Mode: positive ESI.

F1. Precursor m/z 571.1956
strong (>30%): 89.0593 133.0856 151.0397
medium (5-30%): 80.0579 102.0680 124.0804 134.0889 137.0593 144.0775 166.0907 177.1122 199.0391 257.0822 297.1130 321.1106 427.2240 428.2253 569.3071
Small ions: 133.0856 C6H13O3+, 89.0593 C4H9O2+. Elutes at 194 s.

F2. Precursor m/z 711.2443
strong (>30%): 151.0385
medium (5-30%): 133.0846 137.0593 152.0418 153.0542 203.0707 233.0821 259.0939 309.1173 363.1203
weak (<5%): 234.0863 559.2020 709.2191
Tentative composition C40H39O12+. (p = 0.82). Elutes at 200 s.
Peaks:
137.0593: C8H9O2+
151.0385: C8H7O3+
153.0542: C8H9O3+
203.0707: C12H11O3+
309.1173: C12H21O9+

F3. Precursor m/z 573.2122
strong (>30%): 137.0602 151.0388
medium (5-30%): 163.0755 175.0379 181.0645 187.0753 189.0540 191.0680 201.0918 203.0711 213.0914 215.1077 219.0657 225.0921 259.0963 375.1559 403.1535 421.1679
Tentative composition C33H33O9+. (p = 0.75). Elutes at 203 s.
Peaks:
137.0602: C8H9O2+
151.0388: C8H7O3+
163.0755: C10H11O2+
181.0645: C13H9O+
187.0753: C12H11O2+
189.0540: C11H9O3+
201.0918: C13H13O2+
203.0711: C12H11O3+
213.0914: C14H13O2+
215.1077: C14H15O2+
219.0657: C12H11O4+
225.0921: C15H13O2+
259.0963: C15H15O4+
403.1535: C25H23O5+ loss of C8H10O4

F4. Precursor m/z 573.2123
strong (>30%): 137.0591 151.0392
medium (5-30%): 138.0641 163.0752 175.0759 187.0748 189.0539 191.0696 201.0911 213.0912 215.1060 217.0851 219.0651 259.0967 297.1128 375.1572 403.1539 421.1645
Tentative composition C33H33O9+. (p = 0.75). Elutes at 204 s.
Peaks:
137.0591: C8H9O2+
151.0392: C8H7O3+
163.0752: C10H11O2+
175.0759: C11H11O2+
187.0748: C12H11O2+
189.0539: C11H9O3+
191.0696: C11H11O3+
201.0911: C13H13O2+
213.0912: C14H13O2+
215.1060: C14H15O2+
219.0651: C12H11O4+
259.0967: C15H15O4+
297.1128: C18H17O4+
403.1539: C25H23O5+ loss of C8H10O4
421.1645: C25H25O6+ loss of C8H8O3

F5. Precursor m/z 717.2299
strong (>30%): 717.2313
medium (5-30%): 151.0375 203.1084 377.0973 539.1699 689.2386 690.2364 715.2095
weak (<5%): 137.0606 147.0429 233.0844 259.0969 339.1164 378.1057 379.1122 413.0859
Tentative composition C40H38NaO11+. Another ion of the same compound would help confirm this. (p = 0.87). Elutes at 205 s.
Peaks:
137.0606: C8H9O2+
151.0375: C6H8NaO3+
259.0969: C15H15O4+
339.1164: C27H15+
379.1122: C29H15O+
689.2386: C39H38NaO10+ loss of CO
717.2313: precursor

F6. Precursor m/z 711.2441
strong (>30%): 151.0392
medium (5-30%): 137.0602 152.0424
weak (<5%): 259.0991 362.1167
Tentative composition C40H39O12+. A better scan would help confirm this. (p = 0.78). Elutes at 212 s.
Peaks:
137.0602: C8H9O2+
151.0392: C8H7O3+

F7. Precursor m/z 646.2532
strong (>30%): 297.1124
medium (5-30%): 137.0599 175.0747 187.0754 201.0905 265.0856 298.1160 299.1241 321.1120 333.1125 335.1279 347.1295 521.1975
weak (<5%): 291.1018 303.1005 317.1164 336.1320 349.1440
Small ions: 137.0599 C8H9O2+. Ranked ion formulas (unconfirmed): C36H37N3NaO7+ 0.10. Elutes at 215 s.

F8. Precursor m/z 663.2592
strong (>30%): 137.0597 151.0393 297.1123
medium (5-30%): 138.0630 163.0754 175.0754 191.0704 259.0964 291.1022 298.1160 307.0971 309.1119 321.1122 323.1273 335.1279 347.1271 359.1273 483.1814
Tentative composition C40H39O9+. (p = 0.59). Elutes at 215 s.
Peaks:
137.0597: C8H9O2+
151.0393: C8H7O3+
163.0754: C10H11O2+
175.0754: C11H11O2+
191.0704: C11H11O3+
259.0964: C15H15O4+
291.1022: C19H15O3+
297.1123: C18H17O4+
307.0971: C19H15O4+
309.1119: C19H17O4+
321.1122: C20H17O4+
323.1273: C20H19O4+
335.1279: C21H19O4+
347.1271: C22H19O4+
359.1273: C23H19O4+
483.1814: C30H27O6+ loss of C10H12O3
